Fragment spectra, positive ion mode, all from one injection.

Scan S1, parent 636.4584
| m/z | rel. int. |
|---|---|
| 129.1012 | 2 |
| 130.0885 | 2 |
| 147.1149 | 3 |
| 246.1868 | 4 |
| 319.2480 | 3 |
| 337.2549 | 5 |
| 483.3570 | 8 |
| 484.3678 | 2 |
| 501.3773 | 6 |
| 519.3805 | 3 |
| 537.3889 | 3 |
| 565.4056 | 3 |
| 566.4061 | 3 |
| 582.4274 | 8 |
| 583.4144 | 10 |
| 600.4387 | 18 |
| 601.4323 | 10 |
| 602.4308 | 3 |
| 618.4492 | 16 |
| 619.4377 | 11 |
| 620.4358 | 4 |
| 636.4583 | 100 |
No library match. Candidate ion formulas, none certain: C35H62N3O7+ (93% of fragment height). Mass differences fit NH3 to 619.4377, H2O to 618.4492, 2 H2O to 600.4387, 3 H2O to 582.4274. Low-mass fragments fit 130.0885 C6H12NO2+. Retention 3.7 min.

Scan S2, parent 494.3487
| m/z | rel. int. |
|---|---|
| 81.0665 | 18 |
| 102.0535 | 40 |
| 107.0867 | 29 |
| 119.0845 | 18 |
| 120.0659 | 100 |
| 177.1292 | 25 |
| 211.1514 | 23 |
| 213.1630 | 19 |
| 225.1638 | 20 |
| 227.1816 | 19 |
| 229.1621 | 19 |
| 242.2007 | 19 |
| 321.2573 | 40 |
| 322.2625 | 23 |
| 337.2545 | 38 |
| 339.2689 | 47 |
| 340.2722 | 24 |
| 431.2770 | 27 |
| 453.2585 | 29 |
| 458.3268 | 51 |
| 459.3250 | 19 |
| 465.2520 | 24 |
[M+H]+ of C28H47NO6; probably Thr-DCA, CC(O)C(NC(=O)CCC(C)C1CCC2C3CCC4CC(O)CCC4(C)C3CC(O)C12C)C(=O)O or a near isomer. Retention 5.2 min.

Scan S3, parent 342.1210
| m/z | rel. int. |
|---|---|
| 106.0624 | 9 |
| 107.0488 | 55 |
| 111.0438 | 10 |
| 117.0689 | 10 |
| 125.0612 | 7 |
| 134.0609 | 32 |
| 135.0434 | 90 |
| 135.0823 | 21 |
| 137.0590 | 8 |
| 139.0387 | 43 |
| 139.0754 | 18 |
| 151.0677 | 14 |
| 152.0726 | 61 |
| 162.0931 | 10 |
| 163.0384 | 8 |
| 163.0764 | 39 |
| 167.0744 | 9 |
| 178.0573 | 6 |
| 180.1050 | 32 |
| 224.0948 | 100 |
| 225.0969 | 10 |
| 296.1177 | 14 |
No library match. No formula scored well. Mass differences fit CH2O2 to 296.1177. Low-mass fragments fit 152.0726 C8H10NO2+, 135.0823 C9H11O+. Retention 3.0 min.

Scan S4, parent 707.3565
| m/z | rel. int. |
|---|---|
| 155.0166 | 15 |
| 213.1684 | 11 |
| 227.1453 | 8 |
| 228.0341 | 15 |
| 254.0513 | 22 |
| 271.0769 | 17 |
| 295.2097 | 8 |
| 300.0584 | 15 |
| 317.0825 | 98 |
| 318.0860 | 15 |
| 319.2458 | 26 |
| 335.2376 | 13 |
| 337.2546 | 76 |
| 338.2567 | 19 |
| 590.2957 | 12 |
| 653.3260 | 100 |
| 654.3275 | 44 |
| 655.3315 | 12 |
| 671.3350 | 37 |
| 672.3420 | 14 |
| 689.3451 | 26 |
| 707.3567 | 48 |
Ion formula probably C36H55N2O10S+. Class: Steroids and steroid derivatives. Estimated probability 0.69. Retention 3.9 min.
Peak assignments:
- m/z 155.0166 C7H7O2S+
- m/z 213.1684 C13H25S+
- m/z 227.1453 C16H19O+
- m/z 228.0341 C9H10NO4S+
- m/z 653.3260 C36H49N2O7S+ loss of 3 H2O
- m/z 707.3567 C36H55N2O10S+ precursor

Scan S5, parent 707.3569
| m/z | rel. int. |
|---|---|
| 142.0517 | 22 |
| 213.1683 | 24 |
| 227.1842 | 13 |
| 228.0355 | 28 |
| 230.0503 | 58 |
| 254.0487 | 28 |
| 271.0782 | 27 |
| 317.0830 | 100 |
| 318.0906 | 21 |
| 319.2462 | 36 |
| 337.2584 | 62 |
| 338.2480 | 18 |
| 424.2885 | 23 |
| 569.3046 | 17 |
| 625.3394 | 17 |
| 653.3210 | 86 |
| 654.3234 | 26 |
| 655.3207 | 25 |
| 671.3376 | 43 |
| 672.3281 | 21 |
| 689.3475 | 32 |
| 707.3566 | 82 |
Ion formula probably C36H55N2O10S+. Class: Steroids and steroid derivatives. Estimated probability 0.69. Retention 3.8 min.
Peak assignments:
- m/z 142.0517 C6H8NO3+
- m/z 213.1683 C13H25S+
- m/z 227.1842 C14H27S+
- m/z 230.0503 C9H12NO4S+
- m/z 671.3376 C36H51N2O8S+ loss of 2 H2O
- m/z 672.3281 C36H50NO9S+ loss of H2O + NH3
- m/z 689.3475 C36H53N2O9S+ loss of H2O
- m/z 707.3566 C36H55N2O10S+ precursor

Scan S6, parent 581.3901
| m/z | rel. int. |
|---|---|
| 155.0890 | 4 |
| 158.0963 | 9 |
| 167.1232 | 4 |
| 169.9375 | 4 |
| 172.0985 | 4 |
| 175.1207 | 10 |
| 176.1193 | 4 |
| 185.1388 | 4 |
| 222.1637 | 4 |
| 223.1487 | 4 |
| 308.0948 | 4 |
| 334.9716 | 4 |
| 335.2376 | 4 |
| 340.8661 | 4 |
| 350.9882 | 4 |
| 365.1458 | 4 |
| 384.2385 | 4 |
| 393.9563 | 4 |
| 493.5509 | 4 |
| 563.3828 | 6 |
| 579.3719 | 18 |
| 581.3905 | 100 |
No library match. No formula scored well. Mass differences fit H2O to 563.3828. Retention 3.3 min.

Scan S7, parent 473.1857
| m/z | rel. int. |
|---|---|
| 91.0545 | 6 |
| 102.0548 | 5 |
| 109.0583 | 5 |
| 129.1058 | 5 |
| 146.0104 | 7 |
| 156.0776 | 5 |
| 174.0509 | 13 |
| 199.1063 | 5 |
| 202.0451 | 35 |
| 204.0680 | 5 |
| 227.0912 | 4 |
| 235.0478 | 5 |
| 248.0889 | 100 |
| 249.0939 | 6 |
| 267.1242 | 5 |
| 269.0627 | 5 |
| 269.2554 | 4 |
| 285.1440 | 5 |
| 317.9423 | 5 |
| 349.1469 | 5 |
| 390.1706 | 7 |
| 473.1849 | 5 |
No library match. No formula scored well. Low-mass fragments fit 102.0548 C4H8NO2+, 91.0545 C7H7+. Retention 3.5 min.

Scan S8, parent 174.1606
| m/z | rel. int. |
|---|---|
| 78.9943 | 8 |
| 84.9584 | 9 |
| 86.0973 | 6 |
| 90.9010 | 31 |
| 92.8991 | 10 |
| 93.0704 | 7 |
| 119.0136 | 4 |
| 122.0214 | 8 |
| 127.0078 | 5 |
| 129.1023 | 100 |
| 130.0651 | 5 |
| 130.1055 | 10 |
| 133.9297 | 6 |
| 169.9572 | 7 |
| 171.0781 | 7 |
Ion formula probably C8H20N3O+. Estimated probability 0.63. Retention 3.0 min.
Peak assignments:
- m/z 86.0973 C5H12N+ loss of C3H8N2O
- m/z 93.0704 C7H9+ loss of CH11N3O
- m/z 129.1023 C6H13N2O+ loss of C2H7N

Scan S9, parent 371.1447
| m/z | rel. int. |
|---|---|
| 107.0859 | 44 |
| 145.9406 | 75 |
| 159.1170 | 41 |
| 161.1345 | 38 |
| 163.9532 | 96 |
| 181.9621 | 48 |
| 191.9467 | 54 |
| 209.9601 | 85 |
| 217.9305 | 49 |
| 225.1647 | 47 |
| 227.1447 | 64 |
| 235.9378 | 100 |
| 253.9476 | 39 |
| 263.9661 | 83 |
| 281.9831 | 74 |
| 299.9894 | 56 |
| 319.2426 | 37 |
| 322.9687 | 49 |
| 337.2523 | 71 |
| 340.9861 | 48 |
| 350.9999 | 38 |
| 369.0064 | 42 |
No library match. No formula scored well. Low-mass fragments fit 161.1345 C12H17+. Retention 4.9 min.

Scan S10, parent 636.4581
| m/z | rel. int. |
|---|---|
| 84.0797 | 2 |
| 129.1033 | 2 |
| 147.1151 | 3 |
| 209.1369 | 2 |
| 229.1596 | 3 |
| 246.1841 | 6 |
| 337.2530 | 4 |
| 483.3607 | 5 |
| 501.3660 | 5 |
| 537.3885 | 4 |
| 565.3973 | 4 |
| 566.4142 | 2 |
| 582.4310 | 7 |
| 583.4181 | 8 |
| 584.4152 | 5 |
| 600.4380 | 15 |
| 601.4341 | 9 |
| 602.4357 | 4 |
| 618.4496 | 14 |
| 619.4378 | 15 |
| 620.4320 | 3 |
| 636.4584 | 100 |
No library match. Candidate ion formulas, none certain: C35H62N3O7+ (86% of fragment height). Top candidate: [M+H]+ of C35H61N3O7. If C35H62N3O7+: fragments: 620.4320 C34H58N3O7+, 619.4378 C35H59N2O7+, 618.4496 C35H60N3O6+, 600.4380 C35H58N3O5+, 583.4181 C35H55N2O5+, 582.4310 C35H56N3O4+, 246.1841 C11H24N3O3+, 229.1596 C16H21O+, 147.1151 C6H15N2O2+, 129.1033 C6H13N2O+. Mass differences fit NH3 to 619.4378, H2O to 618.4496, 2 H2O to 600.4380, 3 H2O to 582.4310. Retention 3.7 min.

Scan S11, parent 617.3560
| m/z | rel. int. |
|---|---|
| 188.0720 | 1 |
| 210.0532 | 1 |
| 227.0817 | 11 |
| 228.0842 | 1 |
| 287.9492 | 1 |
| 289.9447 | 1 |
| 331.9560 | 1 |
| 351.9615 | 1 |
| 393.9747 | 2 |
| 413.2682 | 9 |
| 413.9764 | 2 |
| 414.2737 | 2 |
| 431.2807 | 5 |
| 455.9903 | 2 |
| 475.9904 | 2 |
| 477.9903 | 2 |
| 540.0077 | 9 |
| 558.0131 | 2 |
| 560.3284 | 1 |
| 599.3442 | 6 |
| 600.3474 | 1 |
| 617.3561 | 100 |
[M+Na]+ of C35H50N2O6; probably Trp-CA, CC(CCC(=O)NC(Cc1c[nH]c2ccccc12)C(=O)O)C1CCC2C3C(O)CC4CC(O)CCC4(C)C3CC(O)C12C or a near isomer. Retention 5.3 min.

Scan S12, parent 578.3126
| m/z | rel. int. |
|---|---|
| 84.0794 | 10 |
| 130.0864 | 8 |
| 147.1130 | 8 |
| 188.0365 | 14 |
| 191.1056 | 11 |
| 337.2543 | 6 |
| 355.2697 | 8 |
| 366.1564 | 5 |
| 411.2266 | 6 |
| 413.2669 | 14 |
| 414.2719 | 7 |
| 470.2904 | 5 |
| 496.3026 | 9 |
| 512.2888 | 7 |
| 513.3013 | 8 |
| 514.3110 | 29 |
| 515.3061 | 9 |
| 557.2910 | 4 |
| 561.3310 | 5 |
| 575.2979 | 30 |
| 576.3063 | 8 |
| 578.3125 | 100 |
Ion formula probably C29H49NNaO7S+. This scan alone may not settle the call. Retention 4.2 min.

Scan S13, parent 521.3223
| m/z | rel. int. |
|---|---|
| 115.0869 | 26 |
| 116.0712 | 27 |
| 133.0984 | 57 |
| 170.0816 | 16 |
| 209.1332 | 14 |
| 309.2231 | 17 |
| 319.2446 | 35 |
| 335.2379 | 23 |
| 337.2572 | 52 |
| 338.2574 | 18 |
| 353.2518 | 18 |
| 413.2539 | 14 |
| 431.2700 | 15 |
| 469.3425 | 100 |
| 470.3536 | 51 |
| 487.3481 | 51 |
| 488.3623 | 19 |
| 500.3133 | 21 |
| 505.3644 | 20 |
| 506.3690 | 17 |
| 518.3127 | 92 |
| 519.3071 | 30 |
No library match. No formula scored well. Low-mass fragments fit 116.0712 C5H10NO2+, 115.0869 C5H11N2O+. Retention 4.0 min.

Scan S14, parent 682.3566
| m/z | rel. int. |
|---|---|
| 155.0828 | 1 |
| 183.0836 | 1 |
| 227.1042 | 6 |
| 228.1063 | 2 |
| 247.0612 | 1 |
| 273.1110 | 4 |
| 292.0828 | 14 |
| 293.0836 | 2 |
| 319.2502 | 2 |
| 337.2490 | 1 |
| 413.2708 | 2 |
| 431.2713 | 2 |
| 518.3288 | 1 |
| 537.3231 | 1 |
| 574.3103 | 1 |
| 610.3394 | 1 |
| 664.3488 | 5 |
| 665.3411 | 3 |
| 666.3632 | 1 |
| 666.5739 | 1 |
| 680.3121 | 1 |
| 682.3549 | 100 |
Tentatively CC(=O)OCOc1ccc(CC(NC(=O)CCC(C)C2CCC3C4C(O)CC5CC(O)CCC5(C)C4CC(O)C23C)C(=O)O)cc1O or a related isomer (C36H53NO10, [M+Na]+). Class: Steroids and steroid derivatives. Another ion of the same compound would help confirm this. Estimated probability 0.51. Retention 5.3 min.
Peak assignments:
- m/z 227.1042 C13H16NaO2+
- m/z 273.1110 C14H18NaO4+
- m/z 319.2502 C17H35O5+
- m/z 664.3488 C36H51NNaO9+ loss of H2O
- m/z 682.3549 C36H53NNaO10+ precursor

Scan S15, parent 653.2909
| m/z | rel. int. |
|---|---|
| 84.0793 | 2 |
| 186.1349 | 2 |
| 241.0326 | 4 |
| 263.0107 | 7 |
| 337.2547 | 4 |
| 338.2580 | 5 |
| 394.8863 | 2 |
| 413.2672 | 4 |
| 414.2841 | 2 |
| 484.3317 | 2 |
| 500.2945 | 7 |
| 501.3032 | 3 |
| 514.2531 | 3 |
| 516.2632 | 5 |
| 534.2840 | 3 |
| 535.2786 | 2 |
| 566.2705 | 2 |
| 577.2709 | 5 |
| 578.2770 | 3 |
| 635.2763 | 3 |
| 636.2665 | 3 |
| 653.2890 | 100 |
Likely formula C30H50N2O8S2 ([M+Na]+, ion C30H50N2NaO8S2+). Class: Steroids and steroid derivatives. Another ion of the same compound would help confirm this. Estimated probability 0.84. Retention 3.9 min.
Peak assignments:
- m/z 338.2580 C16H36NO6+
- m/z 578.2770 C28H45NNaO8S+ loss of C2H5NS
- m/z 636.2665 C30H47NNaO8S2+ loss of NH3
- m/z 653.2890 C30H50N2NaO8S2+ precursor

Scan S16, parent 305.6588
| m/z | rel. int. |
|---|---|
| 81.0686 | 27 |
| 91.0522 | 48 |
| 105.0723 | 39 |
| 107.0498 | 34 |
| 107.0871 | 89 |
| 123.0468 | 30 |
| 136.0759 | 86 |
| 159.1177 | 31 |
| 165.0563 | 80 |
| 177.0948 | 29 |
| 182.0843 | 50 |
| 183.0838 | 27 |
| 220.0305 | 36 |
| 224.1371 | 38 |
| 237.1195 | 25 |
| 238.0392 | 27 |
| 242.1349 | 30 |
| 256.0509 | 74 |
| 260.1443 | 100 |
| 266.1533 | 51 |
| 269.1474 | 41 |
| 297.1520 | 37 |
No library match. No formula scored well. Retention 4.7 min.

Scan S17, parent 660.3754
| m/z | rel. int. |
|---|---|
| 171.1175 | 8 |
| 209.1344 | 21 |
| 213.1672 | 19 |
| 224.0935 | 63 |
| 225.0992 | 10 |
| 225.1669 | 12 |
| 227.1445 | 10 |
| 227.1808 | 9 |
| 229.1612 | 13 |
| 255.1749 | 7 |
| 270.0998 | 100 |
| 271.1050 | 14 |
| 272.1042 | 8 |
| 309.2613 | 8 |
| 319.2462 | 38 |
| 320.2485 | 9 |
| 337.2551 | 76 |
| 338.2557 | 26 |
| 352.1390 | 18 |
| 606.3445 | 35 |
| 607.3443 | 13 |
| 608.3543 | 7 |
Tentatively CC(=O)OCOc1ccc(CC(NC(=O)CCC(C)C2CCC3C4C(O)CC5CC(O)CCC5(C)C4CC(O)C23C)C(=O)O)cc1O or a related isomer (C36H53NO10, [M+H]+). Class: Steroids and steroid derivatives. Estimated probability 0.51. Retention 5.2 min.
Chance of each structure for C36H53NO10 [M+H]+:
- CC(=O)OCOc1ccc(CC(NC(=O)CCC(C)C2CCC3C4C(O)CC5CC(O)CCC5(C)C4CC(O)C23C)C(=O)O)cc1O (0.26)
- other (0.74)
Peak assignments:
- m/z 171.1175 C13H15+
- m/z 209.1344 C16H17+
- m/z 224.0935 C11H14NO4+
- m/z 225.1669 C17H21+
- m/z 227.1445 C16H19O+
- m/z 227.1808 C17H23+
- m/z 229.1612 C16H21O+
- m/z 255.1749 C18H23O+
- m/z 270.0998 C12H16NO6+
- m/z 309.2613 C23H33+
- m/z 319.2462 C24H31+
- m/z 337.2551 C24H33O+
- m/z 606.3445 C36H48NO7+ loss of 3 H2O

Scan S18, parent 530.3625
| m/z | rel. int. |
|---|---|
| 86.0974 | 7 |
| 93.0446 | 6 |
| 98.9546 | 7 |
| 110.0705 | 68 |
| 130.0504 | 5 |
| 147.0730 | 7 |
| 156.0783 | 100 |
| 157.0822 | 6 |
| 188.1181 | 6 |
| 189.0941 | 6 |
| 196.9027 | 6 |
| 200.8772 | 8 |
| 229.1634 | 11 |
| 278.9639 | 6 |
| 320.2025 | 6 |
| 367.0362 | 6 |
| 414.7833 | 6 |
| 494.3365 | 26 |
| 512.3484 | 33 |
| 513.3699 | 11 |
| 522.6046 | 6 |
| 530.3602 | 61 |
Ion formula probably C30H48N3O5+. Class: Steroids and steroid derivatives. Estimated probability 0.80. Retention 4.1 min.
Chance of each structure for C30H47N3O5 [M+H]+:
- His-CDCA, CC(CCC(=O)NC(Cc1cnc[nH]1)C(=O)O)C1CCC2C3C(O)CC4CC(O)CCC4(C)C3CCC12C (0.15)
- other (0.85)
Peak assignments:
- m/z 86.0974 C5H12N+
- m/z 93.0446 C5H5N2+
- m/z 130.0504 C5H8NO3+
- m/z 156.0783 C6H10N3O2+
- m/z 188.1181 C11H14N3+
- m/z 512.3484 C30H46N3O4+ loss of H2O
- m/z 530.3602 C30H48N3O5+ precursor

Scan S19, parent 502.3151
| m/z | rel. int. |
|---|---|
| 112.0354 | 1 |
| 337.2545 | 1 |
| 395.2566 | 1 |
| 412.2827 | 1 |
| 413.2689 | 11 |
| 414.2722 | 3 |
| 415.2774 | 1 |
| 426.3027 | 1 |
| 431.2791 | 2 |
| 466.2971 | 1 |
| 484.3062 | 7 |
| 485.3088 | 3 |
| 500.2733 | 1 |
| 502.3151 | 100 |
[M+Na]+ of C27H45NO6; probably Ala-CA, CC(NC(=O)CCC(C)C1CCC2C3C(O)CC4CC(O)CCC4(C)C3CC(O)C12C)C(=O)O or a near isomer. Estimated probability 0.78. Retention 4.6 min.
Peak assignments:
- m/z 395.2566 C24H36NaO3+
- m/z 484.3062 C27H43NNaO5+ loss of H2O
- m/z 502.3151 C27H45NNaO6+ precursor

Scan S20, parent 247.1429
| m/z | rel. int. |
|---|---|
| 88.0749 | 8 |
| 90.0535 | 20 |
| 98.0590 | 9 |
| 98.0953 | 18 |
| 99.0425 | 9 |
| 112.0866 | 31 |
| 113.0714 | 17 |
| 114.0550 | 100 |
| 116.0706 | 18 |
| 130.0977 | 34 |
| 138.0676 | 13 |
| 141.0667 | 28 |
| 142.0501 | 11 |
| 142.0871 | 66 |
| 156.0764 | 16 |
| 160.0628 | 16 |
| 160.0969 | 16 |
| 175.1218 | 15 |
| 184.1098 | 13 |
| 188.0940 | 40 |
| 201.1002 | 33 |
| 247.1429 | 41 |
Likely formula C9H18N4O4 ([M+H]+, ion C9H19N4O4+). Estimated probability 0.89. Retention 2.0 min.
Chance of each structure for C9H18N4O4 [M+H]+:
- CCOC(=O)NC(CCCN=C(N)N)C(=O)O (0.11)
- CC(O)C(=O)NC(CCCNC(=N)N)C(=O)O (in silico) (0.04)
- 3-hydroxypropionyl arginine, N=C(NCCCC(N)C(=O)O)NC(=O)CCO (0.04)
- other (0.81)
Peak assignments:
- m/z 112.0866 C5H10N3+
- m/z 113.0714 C5H9N2O+
- m/z 114.0550 C5H8NO2+
- m/z 116.0706 C5H10NO2+
- m/z 130.0977 C5H12N3O+
- m/z 138.0676 C6H8N3O+
- m/z 141.0667 C6H9N2O2+
- m/z 142.0501 C6H8NO3+
- m/z 142.0871 C7H12NO2+
- m/z 160.0628 C6H10NO4+ loss of C3H9N3
- m/z 184.1098 C8H14N3O2+ loss of CH5NO2
- m/z 188.0940 C8H14NO4+ loss of CH5N3
- m/z 201.1002 C7H13N4O3+ loss of C2H6O
- m/z 247.1429 C9H19N4O4+ precursor

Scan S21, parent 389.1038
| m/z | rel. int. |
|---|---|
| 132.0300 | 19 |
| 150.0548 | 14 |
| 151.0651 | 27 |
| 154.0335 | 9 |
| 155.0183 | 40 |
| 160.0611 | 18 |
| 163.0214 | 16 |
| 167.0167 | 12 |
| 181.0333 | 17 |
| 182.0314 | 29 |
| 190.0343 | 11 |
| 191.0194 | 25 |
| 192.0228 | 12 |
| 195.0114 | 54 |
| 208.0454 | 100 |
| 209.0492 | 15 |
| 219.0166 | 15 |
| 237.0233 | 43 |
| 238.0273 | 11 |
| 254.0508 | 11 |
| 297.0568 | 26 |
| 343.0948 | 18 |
Probably not a sample metabolite as such: calcium adduct ion, CaC11H27NO9S+. Estimated probability 0.53. Retention 2.4 min.

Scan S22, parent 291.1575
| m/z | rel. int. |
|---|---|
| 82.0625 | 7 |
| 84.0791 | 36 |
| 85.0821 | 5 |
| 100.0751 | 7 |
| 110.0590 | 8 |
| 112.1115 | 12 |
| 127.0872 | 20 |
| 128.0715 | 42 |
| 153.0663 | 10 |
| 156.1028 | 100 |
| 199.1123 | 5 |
The ion is C12H23N2O6+. This scan alone may not settle the call. Estimated probability 0.97. Retention 3.2 min.
Peak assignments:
- m/z 100.0751 C5H10NO+
- m/z 127.0872 C6H11N2O+
- m/z 128.0715 C6H10NO2+
- m/z 153.0663 C7H9N2O2+
- m/z 156.1028 C8H14NO2+

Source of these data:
Mass spectrometer: maXis
Study design: Synthetic mixtures of conjugated bile acids were made by coupling bile acids with amino acids and analysed by LC-MS/MS to build reference spectra. These standards support reverse metabolomics searches of public data. There are no biological groups to compare.
Material: synthetic conjugated bile acid mixture (bile acids CA, CDCA, DCA, HDCA, UDCA, muricholic acids with amino acids)
Run type: standard
Method: maXis Q-ToF LC-MS/MS
Data set: Synthetic Conjugated Bile Acid Mixtures qtof
